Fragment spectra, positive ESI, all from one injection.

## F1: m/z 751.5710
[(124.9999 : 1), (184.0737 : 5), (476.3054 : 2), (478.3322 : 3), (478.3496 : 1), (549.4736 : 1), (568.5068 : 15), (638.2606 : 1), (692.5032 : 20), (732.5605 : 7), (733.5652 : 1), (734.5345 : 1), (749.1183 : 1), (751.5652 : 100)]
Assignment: Precursor loses C3H9N to 692.5032. Candidate ion formulas, none certain: C41H81N2NaO6P+, score 0.11. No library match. Eluted at 6.2 min.

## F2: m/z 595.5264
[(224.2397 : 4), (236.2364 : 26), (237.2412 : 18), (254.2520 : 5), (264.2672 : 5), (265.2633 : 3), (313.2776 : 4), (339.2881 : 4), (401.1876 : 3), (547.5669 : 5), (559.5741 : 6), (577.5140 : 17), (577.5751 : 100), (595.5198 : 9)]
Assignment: Best ion formula, uncertain: C37H71O5+. Some main peaks are unassigned, so the spectrum may be mixed. Eluted at 8.1 min.

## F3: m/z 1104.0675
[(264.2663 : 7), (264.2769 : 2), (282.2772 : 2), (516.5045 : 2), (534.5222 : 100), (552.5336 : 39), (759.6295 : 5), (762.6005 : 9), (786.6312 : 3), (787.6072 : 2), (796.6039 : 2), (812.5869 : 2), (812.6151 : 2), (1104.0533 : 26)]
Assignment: Best ion formula, uncertain: C70H139N2O6+. Some main peaks are unassigned, so the spectrum may be mixed. Eluted at 7.3 min.

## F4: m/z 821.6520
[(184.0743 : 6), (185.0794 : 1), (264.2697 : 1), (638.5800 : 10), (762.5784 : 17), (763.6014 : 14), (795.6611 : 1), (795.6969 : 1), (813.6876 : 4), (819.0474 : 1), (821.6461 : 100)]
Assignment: Likely the lipid SM 41:2;O2 (C46H91N2O6P, [M+Na]+). Confidence 0.89. Eluted at 7.8 min.
Peaks:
- m/z 762.5784 C43H82NNaO6P+ (C3H9N lost)
- m/z 763.6014 C44H85NaO6P+ (C2H6N2 lost)
- m/z 821.6461 C46H91N2NaO6P+ precursor

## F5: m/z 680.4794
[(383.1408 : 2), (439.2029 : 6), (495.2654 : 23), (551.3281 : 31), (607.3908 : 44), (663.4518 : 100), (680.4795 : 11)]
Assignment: [M+NH4]+ of C42H63O4P; probably Tris(2,4-di-tert-butylphenyl)phosphate, CC(C)(C)c1ccc(OP(=O)(Oc2ccc(C(C)(C)C)cc2C(C)(C)C)Oc2ccc(C(C)(C)C)cc2C(C)(C)C)c(C(C)(C)C)c1 or a near isomer. Class: Organic phosphoric acids and derivatives. Confidence 0.78. Eluted at 7.7 min.
Possible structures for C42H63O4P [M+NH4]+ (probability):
- 0.36 Tris(2,4-di-tert-butylphenyl)phosphate, CC(C)(C)c1ccc(OP(=O)(Oc2ccc(C(C)(C)C)cc2C(C)(C)C)Oc2ccc(C(C)(C)C)cc2C(C)(C)C)c(C(C)(C)C)c1
- 0.04 tris(3,5-ditert-butylphenyl) phosphate, CC(C)(C)c1cc(OP(=O)(Oc2cc(C(C)(C)C)cc(C(C)(C)C)c2)Oc2cc(C(C)(C)C)cc(C(C)(C)C)c2)cc(C(C)(C)C)c1
- 0.60 not listed
Peaks:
- m/z 439.2029 C26H32O4P+
- m/z 495.2654 C30H40O4P+
- m/z 551.3281 C34H48O4P+
- m/z 607.3908 C38H56O4P+ (C4H11N lost)
- m/z 663.4518 C42H64O4P+ (NH3 lost)
- m/z 680.4795 C42H67NO4P+ precursor

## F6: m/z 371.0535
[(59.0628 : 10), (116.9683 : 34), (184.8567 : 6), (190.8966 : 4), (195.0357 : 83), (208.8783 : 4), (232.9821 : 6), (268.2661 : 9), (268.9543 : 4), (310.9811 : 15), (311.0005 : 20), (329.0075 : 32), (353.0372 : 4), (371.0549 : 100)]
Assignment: Reads as metal adduct ion. Confidence 0.78. Eluted at 8.4 min.

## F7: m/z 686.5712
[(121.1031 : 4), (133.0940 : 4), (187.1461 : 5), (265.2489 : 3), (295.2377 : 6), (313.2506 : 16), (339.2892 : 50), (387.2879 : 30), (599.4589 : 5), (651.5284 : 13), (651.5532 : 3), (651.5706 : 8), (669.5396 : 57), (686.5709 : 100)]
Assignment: The ion is C43H76NO5+. A better scan would help confirm this. Eluted at 7.8 min.

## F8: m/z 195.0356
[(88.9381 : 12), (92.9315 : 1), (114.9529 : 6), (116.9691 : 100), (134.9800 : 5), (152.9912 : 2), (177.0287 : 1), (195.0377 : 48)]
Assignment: Reads as inorganic or metal-containing ion. Confidence 0.80. Eluted at 7.8 min.

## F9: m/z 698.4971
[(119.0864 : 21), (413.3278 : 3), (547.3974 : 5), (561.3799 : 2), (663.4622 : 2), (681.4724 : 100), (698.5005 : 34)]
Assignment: Best ion formula, uncertain: C42H68NO7+. Confidence 0.58. Eluted at 6.2 min.
Possible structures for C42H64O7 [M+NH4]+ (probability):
- 0.14 CCCCCCCCCCCCCCCCCC(=O)OCC(O)C1OC(c2ccc(C)c(C)c2)OC2COC(c3ccc(C)c(C)c3)OC21
- 0.86 not listed
Peaks:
- m/z 119.0864 C9H11+
- m/z 547.3974 C33H55O6+
- m/z 681.4724 C42H65O7+ (NH3 lost)
- m/z 698.5005 C42H68NO7+ precursor

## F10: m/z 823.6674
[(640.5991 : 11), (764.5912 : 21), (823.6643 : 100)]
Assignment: Lipid SM 41:1;O2 (C46H93N2O6P, [M+Na]+); chains and positions are not fixed. Confidence 0.95. Eluted at 8.2 min.
Peaks:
- m/z 764.5912 C43H84NNaO6P+ (C3H9N lost)
- m/z 823.6643 C46H93N2NaO6P+ precursor

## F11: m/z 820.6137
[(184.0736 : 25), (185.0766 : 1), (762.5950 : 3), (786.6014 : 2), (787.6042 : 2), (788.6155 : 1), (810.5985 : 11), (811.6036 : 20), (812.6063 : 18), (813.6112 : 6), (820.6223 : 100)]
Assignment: Best ion formula, uncertain: C48H87NO7P+. A better scan would help confirm this. Eluted at 6.9 min.

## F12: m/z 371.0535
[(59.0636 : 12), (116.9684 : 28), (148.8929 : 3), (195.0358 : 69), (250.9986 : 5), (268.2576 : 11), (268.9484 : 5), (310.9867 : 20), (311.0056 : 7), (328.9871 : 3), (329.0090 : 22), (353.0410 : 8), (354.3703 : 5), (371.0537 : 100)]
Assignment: Reads as metal adduct ion. A better scan would help confirm this. Confidence 0.73. Eluted at 7.6 min.

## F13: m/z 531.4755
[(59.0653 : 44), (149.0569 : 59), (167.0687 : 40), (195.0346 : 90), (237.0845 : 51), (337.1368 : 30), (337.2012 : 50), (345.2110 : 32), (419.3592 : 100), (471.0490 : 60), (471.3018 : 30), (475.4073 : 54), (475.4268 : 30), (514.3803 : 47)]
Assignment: Best ion formula, uncertain: C35H63O3+. A better scan would help confirm this. Eluted at 8.3 min.

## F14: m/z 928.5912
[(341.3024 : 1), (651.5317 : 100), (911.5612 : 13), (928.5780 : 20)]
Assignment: A weak lead: PI 40:6, C49H83O13P, [M+NH4]+. Confidence 0.58. Eluted at 5.8 min.
Peaks:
- m/z 911.5612 C49H84O13P+ (NH3 lost)

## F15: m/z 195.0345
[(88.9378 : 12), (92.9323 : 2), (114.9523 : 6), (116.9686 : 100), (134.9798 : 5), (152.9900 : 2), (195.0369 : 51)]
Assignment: Reads as inorganic or metal-containing ion. Confidence 0.80. Eluted at 6.7 min.

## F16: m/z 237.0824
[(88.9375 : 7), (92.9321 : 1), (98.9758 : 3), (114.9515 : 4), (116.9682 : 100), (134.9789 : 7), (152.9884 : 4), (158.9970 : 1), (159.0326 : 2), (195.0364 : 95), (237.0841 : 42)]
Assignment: Likely calcium adduct ion: CaC8H21O3S+. Confidence 0.93. Eluted at 7.7 min.

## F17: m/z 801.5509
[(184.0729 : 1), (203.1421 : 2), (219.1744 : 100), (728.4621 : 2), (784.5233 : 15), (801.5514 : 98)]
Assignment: [M+NH4]+ of C48H69N3O6; best candidate, uncertain: Irganox 3114, CC(C)(C)c1cc(Cn2c(=O)n(Cc3cc(C(C)(C)C)c(O)c(C(C)(C)C)c3)c(=O)n(Cc3cc(C(C)(C)C)c(O)c(C(C)(C)C)c3)c2=O)cc(C(C)(C)C)c1O. Class: Benzene and substituted derivatives. Confidence 0.65. Eluted at 5.9 min.
Possible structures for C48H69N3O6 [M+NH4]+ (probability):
- 0.65 Irganox 3114, CC(C)(C)c1cc(Cn2c(=O)n(Cc3cc(C(C)(C)C)c(O)c(C(C)(C)C)c3)c(=O)n(Cc3cc(C(C)(C)C)c(O)c(C(C)(C)C)c3)c2=O)cc(C(C)(C)C)c1O
- 0.35 not listed
Peaks:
- m/z 219.1744 C15H23O+
- m/z 784.5233 C48H70N3O6+ (NH3 lost)
- m/z 801.5514 C48H73N4O6+ precursor

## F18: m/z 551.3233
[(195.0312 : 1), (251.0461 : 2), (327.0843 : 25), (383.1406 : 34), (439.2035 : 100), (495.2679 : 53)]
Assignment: [M+H]+ of C34H47O4P; best candidate, uncertain: bis(2,4-ditert-butylphenyl) phenyl phosphate, CC(C)(C)c1ccc(OP(=O)(Oc2ccccc2)Oc2ccc(C(C)(C)C)cc2C(C)(C)C)c(C(C)(C)C)c1. Class: Organic phosphoric acids and derivatives. Confidence 0.55. Eluted at 5.7 min.
Possible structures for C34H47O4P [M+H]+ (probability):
- 0.55 bis(2,4-ditert-butylphenyl) phenyl phosphate, CC(C)(C)c1ccc(OP(=O)(Oc2ccccc2)Oc2ccc(C(C)(C)C)cc2C(C)(C)C)c(C(C)(C)C)c1
- 0.45 not listed
Peaks:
- m/z 383.1406 C22H24O4P+
- m/z 439.2035 C26H32O4P+
- m/z 495.2679 C30H40O4P+ (C4H8 lost)

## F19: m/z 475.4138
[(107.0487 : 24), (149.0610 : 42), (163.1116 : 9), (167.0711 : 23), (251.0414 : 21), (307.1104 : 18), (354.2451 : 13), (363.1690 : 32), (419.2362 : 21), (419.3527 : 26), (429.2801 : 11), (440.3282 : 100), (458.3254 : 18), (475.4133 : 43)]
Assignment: The ion is C31H55O3+. A better scan would help confirm this. Eluted at 8.3 min.

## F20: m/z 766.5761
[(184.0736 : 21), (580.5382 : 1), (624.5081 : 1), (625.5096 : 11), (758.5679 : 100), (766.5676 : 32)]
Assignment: The ion is C44H81NO7P+. Some main peaks are unassigned, so the spectrum may be mixed. Eluted at 6.3 min.

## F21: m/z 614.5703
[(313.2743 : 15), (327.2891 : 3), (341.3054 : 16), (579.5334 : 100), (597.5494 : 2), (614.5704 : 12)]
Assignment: C37H76NO5+; most likely C37H72O5 as [M+NH4]+. No structure assigned. Class: Glycerolipids. Confidence 0.91. Eluted at 8.5 min.
Peaks:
- m/z 313.2743 C19H37O3+
- m/z 341.3054 C21H41O3+
- m/z 579.5334 C37H71O4+ (H2O + NH3 lost)
- m/z 614.5704 C37H76NO5+ precursor

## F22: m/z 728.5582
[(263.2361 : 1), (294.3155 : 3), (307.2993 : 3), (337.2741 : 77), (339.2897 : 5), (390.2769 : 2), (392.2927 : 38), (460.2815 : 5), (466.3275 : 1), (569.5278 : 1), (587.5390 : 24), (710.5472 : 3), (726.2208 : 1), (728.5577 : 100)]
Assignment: A weak lead: PE O-36:3, C41H78NO7P, [M+H]+. Confidence 0.52. Eluted at 7.4 min.
Peaks:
- m/z 307.2993 C21H39O+
- m/z 337.2741 C21H37O3+
- m/z 339.2897 C21H39O3+
- m/z 460.2815 C23H43NO6P+
- m/z 587.5390 C39H71O3+
- m/z 728.5577 C41H79NO7P+ precursor

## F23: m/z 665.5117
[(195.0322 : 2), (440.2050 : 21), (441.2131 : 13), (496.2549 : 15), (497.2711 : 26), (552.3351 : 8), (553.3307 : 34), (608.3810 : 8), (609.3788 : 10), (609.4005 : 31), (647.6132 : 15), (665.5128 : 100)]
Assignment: The ion is C41H70NaO5+. Another ion of the same compound would help confirm this. Eluted at 7.8 min.

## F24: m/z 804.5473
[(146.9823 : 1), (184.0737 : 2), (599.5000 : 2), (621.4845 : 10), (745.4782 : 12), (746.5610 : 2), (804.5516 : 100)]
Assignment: C44H80NNaO8P+; most likely C44H80NO8P as [M+Na]+. No structure assigned. Class: Glycerophospholipids. Confidence 0.74. Eluted at 6.1 min.
Peaks:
- m/z 146.9823 C2H5NaO4P+
- m/z 745.4782 C41H71NaO8P+ (C3H9N lost)
- m/z 804.5516 C44H80NNaO8P+ precursor

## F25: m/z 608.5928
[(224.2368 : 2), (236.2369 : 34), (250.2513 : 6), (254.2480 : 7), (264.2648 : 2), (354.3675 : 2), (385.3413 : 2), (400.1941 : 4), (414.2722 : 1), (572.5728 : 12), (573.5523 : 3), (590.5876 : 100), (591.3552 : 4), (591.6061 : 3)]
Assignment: A weak lead: Cer 39:1;O2, C39H77NO3, [M+H]+. Confidence 0.61. Eluted at 8.4 min.
Peaks:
- m/z 236.2369 C16H30N+
- m/z 254.2480 C16H32NO+
- m/z 590.5876 C39H76NO2+ (H2O lost)

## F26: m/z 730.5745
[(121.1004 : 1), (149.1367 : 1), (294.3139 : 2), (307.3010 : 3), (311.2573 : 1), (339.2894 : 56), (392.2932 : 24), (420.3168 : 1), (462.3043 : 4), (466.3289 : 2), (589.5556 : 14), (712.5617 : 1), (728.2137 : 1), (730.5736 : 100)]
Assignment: A weak lead: PE O-36:2, C41H80NO7P, [M+H]+. Confidence 0.55. Eluted at 7.8 min.
Peaks:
- m/z 307.3010 C21H39O+
- m/z 339.2894 C21H39O3+
- m/z 589.5556 C39H73O3+
- m/z 730.5736 C41H81NO7P+ precursor

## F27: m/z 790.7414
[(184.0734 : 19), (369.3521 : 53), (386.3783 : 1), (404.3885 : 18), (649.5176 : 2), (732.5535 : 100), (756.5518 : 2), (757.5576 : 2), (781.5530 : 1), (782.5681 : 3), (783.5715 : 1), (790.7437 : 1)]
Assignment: Best ion formula, uncertain: C54H96NO2+. Some main peaks are unassigned, so the spectrum may be mixed. Eluted at 6.1 min.

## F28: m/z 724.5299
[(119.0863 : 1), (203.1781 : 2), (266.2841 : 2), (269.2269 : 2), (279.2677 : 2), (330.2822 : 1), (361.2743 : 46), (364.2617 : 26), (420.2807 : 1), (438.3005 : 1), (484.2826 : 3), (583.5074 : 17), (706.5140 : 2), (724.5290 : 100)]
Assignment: A weak lead: PE O-36:5, C41H74NO7P, [M+H]+. Confidence 0.59. Eluted at 6.8 min.
Peaks:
- m/z 266.2841 C18H36N+
- m/z 279.2677 C19H35O+
- m/z 361.2743 C23H37O3+
- m/z 484.2826 C25H43NO6P+
- m/z 583.5074 C39H67O3+
- m/z 724.5290 C41H75NO7P+ precursor

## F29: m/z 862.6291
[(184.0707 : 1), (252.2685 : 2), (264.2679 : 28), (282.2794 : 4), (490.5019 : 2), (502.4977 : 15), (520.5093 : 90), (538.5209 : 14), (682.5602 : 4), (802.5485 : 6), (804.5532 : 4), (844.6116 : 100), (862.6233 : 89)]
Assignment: A weak lead: Hex2Cer 34:1;O2, C46H87NO13, [M+H]+. Confidence 0.67. Eluted at 6.0 min.
Peaks:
- m/z 264.2679 C18H34N+
- m/z 502.4977 C34H64NO+
- m/z 520.5093 C34H66NO2+
- m/z 538.5209 C34H68NO3+
- m/z 682.5602 C40H76NO7+
- m/z 804.5532 C42H78NO13+ (C4H10 lost)
- m/z 844.6116 C46H86NO12+ (H2O lost)
- m/z 862.6233 C46H88NO13+ precursor

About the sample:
Sample origin: Homo sapiens
Sample metadata: method: positive mode; treatment: before aromatase inhibitor therapy; clinical group: stopped therapy within 6 months due to arthralgia; time: baseline; material: serum
Project: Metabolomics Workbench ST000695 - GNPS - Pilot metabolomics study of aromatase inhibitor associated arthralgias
